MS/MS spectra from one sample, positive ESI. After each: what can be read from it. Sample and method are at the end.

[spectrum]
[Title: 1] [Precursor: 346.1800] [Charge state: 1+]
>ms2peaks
72.0811; 1000 C4H10N+,
86.0966; 988 C5H12N+,
70.0655; 895 C4H8N+,
169.1337; 273 C9H17N2O+,
129.1022; 223,
229.1186; 218 C10H17N2O4+,
199.1812; 196 C11H23N2O+,
201.1235; 191 C9H17N2O3+,
136.0759; 152 C8H10NO+,
84.0810; 125 C5H10N+,
183.1127; 118 C9H15N2O2+,
102.0551; 112 C4H8NO2+,
197.1277; 98,
199.0696; 59,
84.0444; 57 C4H6NO+,
147.1130; 55 C6H15N2O2+,
110.0716; 52 C5H8N3+,
143.1183; 51 C7H15N2O+,
74.0603; 48 C3H8NO+,
161.0919; 46 C6H13N2O3+,
118.0862; 38,
120.0809; 36,
87.0999; 32,
203.1376; 31,
215.1399; 30,
185.1649; 30,
309.3365; 29,
60.0447; 29,
144.0653; 28,
130.0860; 28,
186.9300; 27,
313.1527; 26,
83.0606; 26,
150.8192; 26,
56.0501; 26,
132.1024; 26
Call: Tentatively Pro-Val-Met, CSCCC(NC(=O)C(NC(=O)C1CCCN1)C(C)C)C(=O)O or a related isomer (C15H27N3O4S, [M+H]+). Class: Carboxylic acids and derivatives. RT = 0.7 min.
Candidates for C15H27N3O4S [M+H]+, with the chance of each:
0.68 Pro-Val-Met, CSCCC(NC(=O)C(NC(=O)C1CCCN1)C(C)C)C(=O)O
0.32 none of these

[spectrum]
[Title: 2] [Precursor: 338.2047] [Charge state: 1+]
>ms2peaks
338.2055; 1000 precursor,
86.0966; 659 C5H12N+,
120.0811; 651 C8H10N+,
70.0654; 324 C4H8N+,
136.0757; 309 C8H10NO+,
72.0810; 267 C4H10N+,
164.0683; 259 C7H11NNaO2+,
129.1024; 246,
267.1685; 244 C12H24N2NaO3+ (C3H5NO lost),
112.0369; 135 C3H7NNaO2+,
166.0864; 133 C9H12NO2+,
226.0800; 124 C7H13N3NaO4+,
177.1029; 105 C10H13N2O+,
225.0854; 101 C8H14N2NaO4+,
84.0807; 101 C5H10N+,
110.0714; 99 C5H8N3+,
84.0447; 92 C4H6NO+,
137.0793; 70,
268.1263; 69 C10H19N3NaO4+ (C5H10 lost),
124.0864; 63 C6H10N3+,
74.0602; 60 C3H8NO+,
93.9486; 59,
104.0392; 59,
84.0953; 48
Call: Tentative composition C15H29N3NaO4+. RT = 0.7 min

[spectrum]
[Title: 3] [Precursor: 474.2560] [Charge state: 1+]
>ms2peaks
86.0966; 1000 C5H12N+,
72.0811; 411 C4H10N+,
70.0655; 359 C4H8N+,
129.1024; 293,
84.0809; 222 C5H10N+,
175.1193; 155 C6H15N4O2+,
84.0448; 141 C4H6NO+,
229.1191; 121 C10H17N2O4+,
130.0502; 120 C5H8NO3+,
147.0769; 106 C5H11N2O3+,
201.1229; 105 C9H17N2O3+,
102.0552; 70 C4H8NO2+,
242.1505; 69 C11H20N3O3+,
131.1180; 60 C6H15N2O+,
143.1178; 52 C7H15N2O+,
74.0603; 50 C3H8NO+,
171.1134; 49 C8H15N2O2+,
183.1132; 43 C9H15N2O2+,
101.0710; 42 C4H9N2O+,
231.0982; 41 C9H15N2O5+,
230.1127; 40,
199.1806; 39,
215.1391; 38,
110.0712; 37,
389.1484; 37,
357.1748; 35,
126.0565; 34,
141.1021; 34,
406.4796; 34,
187.1065; 33,
186.1253; 32,
244.0948; 31,
229.9526; 31,
183.1486; 30,
87.0555; 29,
256.1293; 29
Call: Likely formula C20H35N5O8 ([M+H]+, ion C20H36N5O8+). RT = 0.9 min

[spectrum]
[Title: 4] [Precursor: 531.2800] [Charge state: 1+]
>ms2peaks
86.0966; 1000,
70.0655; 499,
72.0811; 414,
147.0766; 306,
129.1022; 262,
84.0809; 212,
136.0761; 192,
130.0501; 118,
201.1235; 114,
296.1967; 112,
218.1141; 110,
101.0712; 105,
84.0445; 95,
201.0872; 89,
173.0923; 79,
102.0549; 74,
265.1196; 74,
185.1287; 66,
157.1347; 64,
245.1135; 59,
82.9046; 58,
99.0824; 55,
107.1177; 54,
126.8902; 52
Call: By mass alone: 173.0923 C7H13N2O3+, 147.0766 C5H11N2O3+, 136.0761 C8H10NO+, 130.0501 C5H8NO3+, 102.0549 C4H8NO2+, 101.0712 C4H9N2O+, 86.0966 C5H12N+, 84.0809 C5H10N+, 84.0445 C4H6NO+, 72.0811 C4H10N+, 70.0655 C4H8N+. Possible markers: 136.0761 (tyrosine immonium), 86.0966 (leucine or isoleucine immonium), 84.0809 (lysine or pipecolate immonium). RT = 0.8 min

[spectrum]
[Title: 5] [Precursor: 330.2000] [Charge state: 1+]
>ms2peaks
70.0655; 1000 C4H8N+,
229.1552; 391 C11H21N2O3+,
86.0965; 356 C5H12N+,
171.1131; 182 C8H15N2O2+,
217.1185; 168 C9H17N2O4+,
72.0811; 124 C4H10N+,
74.0603; 109 C3H8NO+,
84.0810; 103 C5H10N+,
199.1075; 99 C9H15N2O3+,
330.2034; 92 precursor,
84.0446; 77 C4H6NO+,
183.1489; 69 C10H19N2O+,
120.0807; 47 C8H10N+,
116.0706; 45 C5H10NO2+,
110.0713; 42 C5H8N3+,
156.0777; 36,
129.1026; 34,
187.1453; 30,
101.0713; 25,
304.7184; 24,
130.0870; 23,
56.0501; 22,
102.0373; 19,
78.9722; 19,
70.8767; 17
Call: Likely formula C15H27N3O5 ([M+H]+, ion C15H28N3O5+). RT = 0.8 min

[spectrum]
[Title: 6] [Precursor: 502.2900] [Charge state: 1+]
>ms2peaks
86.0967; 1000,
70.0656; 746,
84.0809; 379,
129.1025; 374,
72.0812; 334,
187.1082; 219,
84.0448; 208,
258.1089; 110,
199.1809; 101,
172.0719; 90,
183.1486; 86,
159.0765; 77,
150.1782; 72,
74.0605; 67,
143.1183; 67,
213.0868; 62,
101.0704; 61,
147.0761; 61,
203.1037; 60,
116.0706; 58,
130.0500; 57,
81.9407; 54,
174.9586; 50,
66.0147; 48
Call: By mass alone: 172.0719 C6H10N3O3+, 159.0765 C6H11N2O3+, 147.0761 C5H11N2O3+, 143.1183 C7H15N2O+, 130.0500 C5H8NO3+, 116.0706 C5H10NO2+, 101.0704 C4H9N2O+, 86.0967 C5H12N+, 84.0809 C5H10N+, 84.0448 C4H6NO+, 74.0605 C3H8NO+, 72.0812 C4H10N+, 70.0656 C4H8N+. Possible markers: 86.0967 (leucine or isoleucine immonium), 84.0809 (lysine or pipecolate immonium), 84.0448 (glutamate or glutamine fragment). RT = 0.9 min

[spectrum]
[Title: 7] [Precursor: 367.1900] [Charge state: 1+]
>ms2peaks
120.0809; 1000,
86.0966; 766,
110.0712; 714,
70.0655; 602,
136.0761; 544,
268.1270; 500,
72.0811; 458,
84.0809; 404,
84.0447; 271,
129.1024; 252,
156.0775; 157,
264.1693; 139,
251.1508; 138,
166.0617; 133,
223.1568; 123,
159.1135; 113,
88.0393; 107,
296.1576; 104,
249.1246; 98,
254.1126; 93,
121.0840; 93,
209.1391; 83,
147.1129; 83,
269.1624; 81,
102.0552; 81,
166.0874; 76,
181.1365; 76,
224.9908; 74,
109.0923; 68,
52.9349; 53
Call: By mass alone: 147.1129 C6H15N2O2+, 136.0761 C8H10NO+, 120.0809 C8H10N+, 110.0712 C5H8N3+, 102.0552 C4H8NO2+, 88.0393 C3H6NO2+, 86.0966 C5H12N+, 84.0809 C5H10N+, 84.0447 C4H6NO+, 72.0811 C4H10N+, 70.0655 C4H8N+. Possible markers: 136.0761 (tyrosine immonium), 120.0809 (phenylalanine immonium), 110.0712 (histidine immonium). RT = 0.8 min

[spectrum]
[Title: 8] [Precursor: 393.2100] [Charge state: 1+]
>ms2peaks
120.0809; 1000 C8H10N+,
86.0967; 570 C5H12N+,
70.0655; 562 C4H8N+,
393.2112; 556 precursor,
72.0812; 548 C4H10N+,
129.1023; 418,
84.0811; 390 C5H10N+,
219.1499; 352 C13H19N2O+,
233.1654; 130 C14H21N2O+,
84.0442; 116 C4H6NO+,
130.0509; 95 C5H8NO3+,
322.1756; 94,
247.1458; 83,
147.0770; 81 C5H11N2O3+,
74.0603; 74 C3H8NO+,
110.0716; 72 C5H8N3+,
130.0863; 66 C6H12NO2+,
75.9401; 56,
169.1330; 56 C9H17N2O+,
60.0450; 49 C2H6NO+
Call: Likely formula C17H30N4O5 ([M+Na]+, ion C17H30N4NaO5+). This ion alone may not settle the call. RT = 0.8 min

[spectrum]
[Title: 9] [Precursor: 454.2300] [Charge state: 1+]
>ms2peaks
120.0809; 1000 C8H10N+,
110.0716; 710 C5H8N3+,
70.0655; 660 C4H8N+,
156.0771; 602 C6H10N3O2+,
454.2281; 586 precursor,
177.1024; 511 C10H13N2O+,
86.0967; 387 C5H12N+,
84.0810; 287 C5H10N+,
205.0979; 266 C11H13N2O2+,
141.1030; 131 C7H13N2O+,
382.2130; 124,
129.1020; 120,
136.0764; 119 C8H10NO+,
72.0811; 106 C4H10N+,
175.1196; 101 C6H15N4O2+,
211.1444; 86 C11H19N2O2+,
121.0841; 85,
74.0603; 83 C3H8NO+,
376.7936; 77,
84.0446; 68 C4H6NO+,
56.0501; 62 C3H6N+,
88.0398; 62 C3H6NO2+,
146.1212; 61,
278.2743; 60
Call: Tentative composition C20H32N5O7+. This ion alone may not settle the call. RT = 0.8 min

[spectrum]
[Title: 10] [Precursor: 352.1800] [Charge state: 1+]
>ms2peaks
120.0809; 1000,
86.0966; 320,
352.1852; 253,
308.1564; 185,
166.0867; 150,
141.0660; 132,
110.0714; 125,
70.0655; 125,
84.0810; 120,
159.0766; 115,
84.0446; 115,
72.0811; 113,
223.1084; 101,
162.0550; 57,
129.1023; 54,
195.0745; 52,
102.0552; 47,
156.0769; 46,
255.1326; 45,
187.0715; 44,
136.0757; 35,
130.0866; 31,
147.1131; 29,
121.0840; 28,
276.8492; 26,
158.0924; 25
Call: By mass alone: 141.0660 C6H9N2O2+, 120.0809 C8H10N+, 110.0714 C5H8N3+, 86.0966 C5H12N+, 84.0810 C5H10N+, 84.0446 C4H6NO+, 72.0811 C4H10N+, 70.0655 C4H8N+. Possible markers: 120.0809 (phenylalanine immonium), 86.0966 (leucine or isoleucine immonium). RT = 0.9 min

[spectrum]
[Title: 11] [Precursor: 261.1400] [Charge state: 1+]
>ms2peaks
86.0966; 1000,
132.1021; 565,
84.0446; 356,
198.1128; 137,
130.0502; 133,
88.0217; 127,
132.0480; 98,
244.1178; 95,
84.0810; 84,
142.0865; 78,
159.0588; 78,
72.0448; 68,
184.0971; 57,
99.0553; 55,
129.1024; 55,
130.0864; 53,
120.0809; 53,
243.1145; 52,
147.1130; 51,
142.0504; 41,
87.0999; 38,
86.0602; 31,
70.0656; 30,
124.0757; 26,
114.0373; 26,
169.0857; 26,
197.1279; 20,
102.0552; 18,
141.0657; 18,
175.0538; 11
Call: By mass alone: 147.1130 C6H15N2O2+, 142.0865 C7H12NO2+, 132.1021 C6H14NO2+, 130.0864 C6H12NO2+, 86.0966 C5H12N+, 84.0810 C5H10N+, 84.0446 C4H6NO+, 72.0448 C3H6NO+. Possible markers: 86.0966 (leucine or isoleucine immonium), 84.0446 (glutamate or glutamine fragment). RT = 0.9 min

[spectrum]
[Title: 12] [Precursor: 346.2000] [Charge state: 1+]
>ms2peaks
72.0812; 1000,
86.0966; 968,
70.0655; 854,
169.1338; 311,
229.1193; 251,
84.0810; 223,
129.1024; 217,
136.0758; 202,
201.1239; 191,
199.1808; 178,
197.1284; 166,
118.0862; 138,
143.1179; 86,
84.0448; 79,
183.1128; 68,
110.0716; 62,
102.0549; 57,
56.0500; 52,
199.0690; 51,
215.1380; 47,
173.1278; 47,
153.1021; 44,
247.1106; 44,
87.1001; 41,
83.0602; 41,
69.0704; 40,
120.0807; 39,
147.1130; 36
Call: By mass alone: 169.1338 C9H17N2O+, 143.1179 C7H15N2O+, 136.0758 C8H10NO+, 118.0862 C5H12NO2+, 110.0716 C5H8N3+, 102.0549 C4H8NO2+, 86.0966 C5H12N+, 84.0810 C5H10N+, 84.0448 C4H6NO+, 72.0812 C4H10N+, 70.0655 C4H8N+, 56.0500 C3H6N+. Possible markers: 136.0758 (tyrosine immonium), 86.0966 (leucine or isoleucine immonium), 84.0810 (lysine or pipecolate immonium). RT = 0.8 min

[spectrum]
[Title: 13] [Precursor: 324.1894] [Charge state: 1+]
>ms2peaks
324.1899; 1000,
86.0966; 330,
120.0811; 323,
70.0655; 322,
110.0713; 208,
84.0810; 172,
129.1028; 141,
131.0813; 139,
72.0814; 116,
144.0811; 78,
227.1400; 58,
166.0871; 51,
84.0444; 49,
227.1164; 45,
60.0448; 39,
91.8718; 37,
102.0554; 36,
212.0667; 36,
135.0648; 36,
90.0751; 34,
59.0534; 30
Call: By mass alone: 131.0813 C5H11N2O2+, 120.0811 C8H10N+, 110.0713 C5H8N3+, 102.0554 C4H8NO2+, 86.0966 C5H12N+, 84.0810 C5H10N+, 84.0444 C4H6NO+, 72.0814 C4H10N+, 70.0655 C4H8N+, 60.0448 C2H6NO+. Possible markers: 120.0811 (phenylalanine immonium), 110.0713 (histidine immonium), 86.0966 (leucine or isoleucine immonium). RT = 0.8 min

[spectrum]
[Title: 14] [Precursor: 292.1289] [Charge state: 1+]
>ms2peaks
188.0708; 1000 C11H10NO2+,
205.0975; 476 C11H13N2O2+ (C3H5NO2 lost),
60.0449; 218 C2H6NO+,
204.1023; 200 C12H14NO2+ (C2H4N2O2 lost),
72.0812; 176 C4H10N+,
115.0504; 166 C4H7N2O2+,
86.0967; 160 C5H12N+,
84.0810; 146 C5H10N+,
146.0602; 132 C9H8NO+,
136.0756; 129 C8H10NO+,
70.0655; 127 C4H8N+,
292.1302; 122 precursor,
147.0446; 74 C9H7O2+,
130.0653; 74 C9H8N+,
159.0916; 59 C10H11N2+,
110.0713; 57 C5H8N3+,
246.1242; 55 C13H16N3O2+ (CH2O2 lost),
132.0808; 50 C9H10N+,
274.1193; 45 C14H16N3O3+ (H2O lost),
170.0604; 43 C11H8NO+,
154.8585; 34,
167.8441; 33,
84.0446; 33,
66.0621; 27,
50.9452; 22
Call: Likely NC(CO)C(=O)NC(Cc1c[nH]c2ccccc12)C(=O)O or a close isomer (C14H17N3O4, [M+H]+). Class: Carboxylic acids and derivatives. RT = 0.9 min.
Candidates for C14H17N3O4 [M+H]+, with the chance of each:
0.72 NC(CO)C(=O)NC(Cc1c[nH]c2ccccc12)C(=O)O
0.28 none of these

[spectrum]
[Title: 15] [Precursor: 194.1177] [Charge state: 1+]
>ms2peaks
194.1178; 1000 precursor,
135.0442; 702 C8H7O2+ (C3H9N lost),
58.0657; 227 C3H8N+,
188.9247; 154,
107.0493; 57 C7H7O+ (C4H9NO lost),
170.9141; 55,
136.0474; 20,
127.9151; 12,
55.0558; 9
Call: Tentatively (4-carboxyphenyl)methyl-trimethylazanium, C[N+](C)(C)Cc1ccc(C(=O)O)cc1 or a related isomer (C11H16NO2, [M]+). Class: Benzene and substituted derivatives. RT = 0.8 min.
Candidates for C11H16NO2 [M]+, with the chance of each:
0.43 (4-carboxyphenyl)methyl-trimethylazanium, C[N+](C)(C)Cc1ccc(C(=O)O)cc1
0.03 (3-carboxyphenyl)methyl-trimethylazanium, C[N+](C)(C)Cc1cccc(C(=O)O)c1
0.54 none of these

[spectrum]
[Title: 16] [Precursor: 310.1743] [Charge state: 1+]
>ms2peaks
70.0656; 1000 C4H8N+,
213.1239; 931 C10H17N2O3+ (C3H8NNaO lost),
310.1734; 826 precursor,
120.0808; 519 C8H10N+,
84.0810; 356 C5H10N+,
86.0966; 353 C5H12N+,
211.1055; 324 C8H16N2NaO3+ (C5H9NO lost),
136.0760; 298 C8H10NO+,
72.0812; 158 C4H10N+,
126.0553; 156 C6H8NO2+,
129.1024; 147,
98.0604; 133 C5H8NO+,
116.0705; 124 C5H10NO2+,
166.0855; 100 C9H12NO2+,
110.0714; 94 C5H8N3+,
84.0445; 80 C4H6NO+,
235.0497; 78,
60.0449; 78 C2H6NO+,
301.6777; 76,
220.1237; 75,
182.0835; 71,
136.0049; 65
Call: Tentative composition C13H25N3NaO4+. RT = 0.8 min

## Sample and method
Species: Mus musculus
Acquired on: Q Exactive
Sample: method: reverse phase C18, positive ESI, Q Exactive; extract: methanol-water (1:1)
Dataset: ABX 3D Mouse Plates 1-16
